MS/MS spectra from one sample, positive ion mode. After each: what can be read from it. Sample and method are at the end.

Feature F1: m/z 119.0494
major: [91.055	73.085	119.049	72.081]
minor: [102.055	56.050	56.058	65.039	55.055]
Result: The ion is C8H7O+. A better scan would help confirm this. Elutes at 1.5 min.

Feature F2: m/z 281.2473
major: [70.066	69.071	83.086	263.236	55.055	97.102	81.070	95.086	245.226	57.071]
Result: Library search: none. No formula scored well. By mass alone: 97.102 C7H13+, 95.086 C7H11+, 83.086 C6H11+, 81.070 C6H9+, 70.066 C4H8N+, 69.071 C5H9+. Commonly read as 70.066 (proline immonium), though other structures fit. Elutes at 1.7 min.

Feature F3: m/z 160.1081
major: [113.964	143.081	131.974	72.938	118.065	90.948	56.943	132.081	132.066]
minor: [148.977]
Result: Best ion formula, uncertain: C6H14N3O2+. Another ion of the same compound would help confirm this. Some main peaks are unassigned, so the spectrum may be mixed. Elutes at 2.6 min.

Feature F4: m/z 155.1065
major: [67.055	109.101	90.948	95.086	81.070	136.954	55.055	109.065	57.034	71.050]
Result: Likely formula C9H14O2 ([M+H]+, ion C9H15O2+). Elutes at 4.5 min.
Peak formulas, by exact mass: 55.055 C4H7+ | 57.034 C3H5O+ | 67.055 C5H7+ | 71.050 C4H7O+ | 81.070 C6H9+ | 95.086 C7H11+ | 109.065 C7H9O+ | 109.101 C8H13+

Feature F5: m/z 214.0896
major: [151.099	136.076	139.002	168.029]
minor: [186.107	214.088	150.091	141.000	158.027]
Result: Likely formula C10H15NO2S ([M+H]+, ion C10H16NO2S+). Likely class: Pyridines and derivatives. A better scan would help confirm this. Elutes at 4.8 min.
Candidates for C10H15NO2S [M+H]+, with the chance of each: 4-methoxy-3,5-dimethyl-2-(methylsulfinylmethyl)pyridine, COc1c(C)cnc(CS(C)=O)c1C 0.41 | something else 0.59
Peak formulas, by exact mass: 136.076 C8H10NO+ | 151.099 C9H13NO+• | 214.088 precursor

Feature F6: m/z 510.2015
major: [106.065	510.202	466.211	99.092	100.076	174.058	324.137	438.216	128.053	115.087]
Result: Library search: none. No formula scored well. By mass alone: 115.087 C5H11N2O+, 106.065 C7H8N+, 100.076 C5H10NO+, 99.092 C5H11N2+. Elutes at 5.3 min.

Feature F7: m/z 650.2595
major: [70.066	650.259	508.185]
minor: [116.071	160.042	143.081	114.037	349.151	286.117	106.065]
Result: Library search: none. No formula scored well. By mass alone: 143.081 C6H11N2O2+, 116.071 C5H10NO2+, 106.065 C7H8N+, 70.066 C4H8N+. Commonly read as 70.066 (proline immonium), though other structures fit. Elutes at 5.3 min.

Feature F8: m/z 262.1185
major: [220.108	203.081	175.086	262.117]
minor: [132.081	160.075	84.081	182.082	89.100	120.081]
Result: Likely formula C13H15N3O3 ([M+H]+, ion C13H16N3O3+). Elutes at 5.3 min.
Candidates for C13H15N3O3 [M+H]+, with the chance of each: CC(=O)NCCN1C(=O)NC(c2ccccc2)C1=O (in silico) 0.16 | something else 0.84
Peak formulas, by exact mass: 84.081 C5H10N+ | 132.081 C9H10N+ | 175.086 C10H11N2O+ | 203.081 C11H11N2O2+ | 220.108 C11H14N3O2+ | 262.117 precursor

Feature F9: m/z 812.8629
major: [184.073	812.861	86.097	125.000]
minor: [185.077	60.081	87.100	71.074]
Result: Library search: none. No formula scored well. By mass alone: 86.097 C5H12N+, 60.081 C3H10N+. Elutes at 5.4 min.

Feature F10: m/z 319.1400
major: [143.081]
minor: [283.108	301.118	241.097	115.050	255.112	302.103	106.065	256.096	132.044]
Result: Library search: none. Formula candidates: C15H19N4O4+ 0.46. By mass alone: 143.081 C6H11N2O2+, 115.050 C4H7N2O2+. Elutes at 5.5 min.

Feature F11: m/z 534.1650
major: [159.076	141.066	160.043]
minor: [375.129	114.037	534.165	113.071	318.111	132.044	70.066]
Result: Tentatively CC1(C)SC2C(NC(=O)C(NC(=O)N3CCN(CCO)C(=O)C3=O)c3ccccc3)C(=O)N2C1C(=O)O or a related isomer (C23H27N5O8S, [M+H]+). Elutes at 5.6 min.
Candidates for C23H27N5O8S [M+H]+, with the chance of each: CC1(C)SC2C(NC(=O)C(NC(=O)N3CCN(CCO)C(=O)C3=O)c3ccccc3)C(=O)N2C1C(=O)O 0.62 | something else 0.38
Peak formulas, by exact mass: 70.066 C4H8N+ | 113.071 C5H9N2O+ | 114.037 C5H8NS+ | 132.044 C8H6NO+ | 141.066 C6H9N2O2+ | 159.076 C6H11N2O3+ | 160.043 C6H10NO2S+ | 375.129 C21H19N4OS+ | 534.165 precursor

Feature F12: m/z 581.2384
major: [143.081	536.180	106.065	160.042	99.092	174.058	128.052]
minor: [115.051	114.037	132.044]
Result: Best ion formula, uncertain: C25H37N6O8S+. Elutes at 5.7 min.
Candidates for C25H33N5O8S [M+NH4]+, with the chance of each: CCOC(=O)C(NC(=O)C(NC(=O)N1CCN(CC)C(=O)C1=O)c1ccccc1)C1NC(C(=O)O)C(C)(C)S1 (in silico) 0.06 | CCOC(=O)C(=O)N(CC)CCNC(=O)NC(C(=O)NC1C(=O)N2C1SC(C)(C)C2C(=O)O)c1ccccc1 (in silico) 0.04 | something else 0.90
Peak formulas, by exact mass: 99.092 C5H11N2+ | 106.065 C7H8N+ | 114.037 C5H8NS+ | 115.051 C4H7N2O2+ | 128.052 C6H10NS+ | 132.044 C8H6NO+ | 143.081 C6H11N2O2+ | 160.042 C6H10NO2S+

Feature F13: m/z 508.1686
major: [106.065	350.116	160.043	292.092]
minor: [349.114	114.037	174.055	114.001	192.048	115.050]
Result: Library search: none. No formula scored well. By mass alone: 115.050 C4H7N2O2+, 106.065 C7H8N+. Elutes at 5.7 min.

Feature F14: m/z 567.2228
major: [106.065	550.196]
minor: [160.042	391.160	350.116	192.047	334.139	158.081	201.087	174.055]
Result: Best ion formula, uncertain: C24H35N6O8S+. Elutes at 6.0 min.
Peak formulas, by exact mass: 106.065 C7H8N+ | 158.081 C7H12NO3+ | 160.042 C6H10NO2S+ | 174.055 C10H8NO2+ | 201.087 C8H13N2O4+ | 391.160 C22H23N4OS+

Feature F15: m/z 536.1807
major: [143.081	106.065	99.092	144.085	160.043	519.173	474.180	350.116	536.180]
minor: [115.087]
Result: Tentatively CCN(CCNC(=O)NC(C(=O)NC1C(=O)N2C1SC(C)(C)C2C(=O)O)c1ccccc1)C(=O)C(=O)O or a related isomer (C23H29N5O8S, [M+H]+). Elutes at 6.0 min.
Candidates for C23H29N5O8S [M+H]+, with the chance of each: CCN(CCNC(=O)NC(C(=O)NC1C(=O)N2C1SC(C)(C)C2C(=O)O)c1ccccc1)C(=O)C(=O)O 0.55 | CCN1CCN(C(=O)NC(C(=O)NC(C(=O)O)C2NC(C(=O)O)C(C)(C)S2)c2ccccc2)C(=O)C1=O 0.19 | something else 0.26
Peak formulas, by exact mass: 99.092 C5H11N2+ | 106.065 C7H8N+ | 115.087 C5H11N2O+ | 143.081 C6H11N2O2+ | 160.043 C6H10NO2S+ | 536.180 precursor

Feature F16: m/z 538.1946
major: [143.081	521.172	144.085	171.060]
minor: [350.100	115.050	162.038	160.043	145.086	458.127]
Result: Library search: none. No formula scored well. By mass alone: 143.081 C6H11N2O2+, 115.050 C4H7N2O2+. Elutes at 6.0 min.

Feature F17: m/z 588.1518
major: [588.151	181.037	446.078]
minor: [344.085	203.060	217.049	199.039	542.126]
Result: Likely formula C24H31N5O8S ([M+K]+, ion C24H31KN5O8S+). Another ion of the same compound would help confirm this. Elutes at 6.1 min.
Peak formulas, by exact mass: 181.037 C6H10KN2O2+ | 446.078 C18H16N5O7S+ | 588.151 precursor

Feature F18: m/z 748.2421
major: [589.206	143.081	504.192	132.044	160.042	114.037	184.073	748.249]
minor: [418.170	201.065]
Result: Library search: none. No formula scored well. By mass alone: 143.081 C6H11N2O2+, 132.044 C8H6NO+. Elutes at 6.8 min.

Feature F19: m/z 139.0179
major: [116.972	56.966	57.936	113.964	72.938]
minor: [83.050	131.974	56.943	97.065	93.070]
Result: Likely inorganic or metal-containing ion. Elutes at 8.1 min.

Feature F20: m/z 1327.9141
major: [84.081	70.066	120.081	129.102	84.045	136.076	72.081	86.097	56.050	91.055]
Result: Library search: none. No formula scored well. By mass alone: 136.076 C8H10NO+, 129.102 C6H13N2O+, 120.081 C8H10N+, 91.055 C7H7+, 86.097 C5H12N+, 84.081 C5H10N+, 84.045 C4H6NO+, 72.081 C4H10N+, 70.066 C4H8N+. Commonly read as 136.076 (tyrosine immonium), 120.081 (phenylalanine immonium), 91.055 (benzyl or tropylium), though other structures fit. Elutes at 8.2 min.

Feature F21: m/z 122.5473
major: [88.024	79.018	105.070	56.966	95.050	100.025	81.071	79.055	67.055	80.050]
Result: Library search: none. No formula scored well. Elutes at 9.5 min.

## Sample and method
Species: Homo sapiens
Study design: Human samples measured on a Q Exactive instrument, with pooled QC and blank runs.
Run details: method: Q Exactive
Study: data grenoble-08-06-2020-blabla
